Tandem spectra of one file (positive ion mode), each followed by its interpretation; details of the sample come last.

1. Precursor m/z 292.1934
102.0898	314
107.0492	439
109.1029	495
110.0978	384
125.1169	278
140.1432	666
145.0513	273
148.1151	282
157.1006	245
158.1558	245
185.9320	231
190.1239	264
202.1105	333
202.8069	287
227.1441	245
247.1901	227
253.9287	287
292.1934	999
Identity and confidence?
Best ion formula, uncertain: C17H26NO3+. Some main peaks are unassigned, so the spectrum may be mixed. It comes off at 3.0 min.

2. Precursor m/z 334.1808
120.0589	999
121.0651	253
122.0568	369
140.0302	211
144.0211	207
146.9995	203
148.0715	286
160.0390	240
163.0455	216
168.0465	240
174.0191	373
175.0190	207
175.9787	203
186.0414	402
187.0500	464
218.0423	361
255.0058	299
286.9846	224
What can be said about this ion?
Best ion formula, uncertain: C20H25NNaO2+. Another ion of the same compound would help confirm this. Some main peaks are unassigned, so the spectrum may be mixed. It comes off at 3.2 min.

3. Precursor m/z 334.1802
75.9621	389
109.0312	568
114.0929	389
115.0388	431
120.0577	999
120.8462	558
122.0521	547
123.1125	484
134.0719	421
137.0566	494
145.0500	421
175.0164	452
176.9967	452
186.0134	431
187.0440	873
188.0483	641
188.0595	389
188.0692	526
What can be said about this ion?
Best ion formula, uncertain: C20H25NNaO2+. Another ion of the same compound would help confirm this. Some main peaks are unassigned, so the spectrum may be mixed. It comes off at 3.2 min.

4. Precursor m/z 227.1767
64.9895	101
94.9786	127
96.0796	125	C6H10N+
114.0920	999	C6H12NO+
115.0958	64
118.9654	122
119.0848	180	C9H11+
143.9543	127
152.9523	151
162.9082	98
166.9621	87
172.9451	58
174.9935	151
184.9725	197
210.1103	113
Annotation?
Composition C12H23N2O2+; not identified further. A better scan would help confirm this. It comes off at 2.6 min.

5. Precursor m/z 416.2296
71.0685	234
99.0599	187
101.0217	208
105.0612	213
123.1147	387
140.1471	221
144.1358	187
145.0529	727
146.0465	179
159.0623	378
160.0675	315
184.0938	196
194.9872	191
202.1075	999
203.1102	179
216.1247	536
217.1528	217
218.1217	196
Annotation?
Composition C20H34NO8+; not identified further. A better scan would help confirm this. Some main peaks are unassigned, so the spectrum may be mixed. It comes off at 3.2 min.

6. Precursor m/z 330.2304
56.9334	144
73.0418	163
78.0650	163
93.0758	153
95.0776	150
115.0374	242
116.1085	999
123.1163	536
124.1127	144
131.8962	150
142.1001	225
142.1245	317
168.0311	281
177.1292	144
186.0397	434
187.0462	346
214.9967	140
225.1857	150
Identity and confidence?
Composition C17H32NO5+; not identified further. A better scan would help confirm this. It comes off at 3.2 min.

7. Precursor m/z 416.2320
99.0469	170
102.0898	170	C5H12NO+
115.0420	247
123.1155	253	C9H15+
128.1111	115
159.0628	323
164.9623	211
170.9955	131
185.1026	115
202.1075	154	C9H16NO4+
216.1240	999	C10H18NO4+
217.1253	295
282.2972	141
298.1983	115	C16H28NO4+
303.1610	144	C18H23O4+
313.1952	115
368.8911	166
369.2275	166
Identity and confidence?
Likely formula C20H33NO8 ([M+H]+, ion C20H34NO8+). A better scan would help confirm this. It comes off at 3.1 min.
Ranked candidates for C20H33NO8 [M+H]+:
COC(=O)CCC(=O)OCCN1C(C)(C)CC(OC(=O)CCC(=O)O)CC1(C)C (in silico): 0.14
something else: 0.86

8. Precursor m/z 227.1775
96.0838	95
113.9357	130
113.9612	76
114.0912	999	C6H12NO+
115.0944	116
126.0492	69
138.9598	92
140.9045	59
155.0443	95
158.9470	62
167.9150	83
168.9378	54
169.0750	88
171.1048	43
What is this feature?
Best ion formula, uncertain: C12H23N2O2+. A better scan would help confirm this. It comes off at 2.6 min.

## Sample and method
MS platform: maXis
Preparation in this study: Stock compounds (10 mM DMSO) pooled per row into methanol, diluted to 10 µM; Kinetex C18 column, 7 min water-acetonitrile gradient with 0.1% formic acid; Bruker maXis qTOF, positive ESI, data-dependent MS/MS.
Study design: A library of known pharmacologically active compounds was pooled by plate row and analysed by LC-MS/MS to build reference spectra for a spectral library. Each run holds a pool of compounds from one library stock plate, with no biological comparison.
Sample: dose: 10 µM; extract: methanol; run type: standard
Study: NIH Pharmacologically Active Library
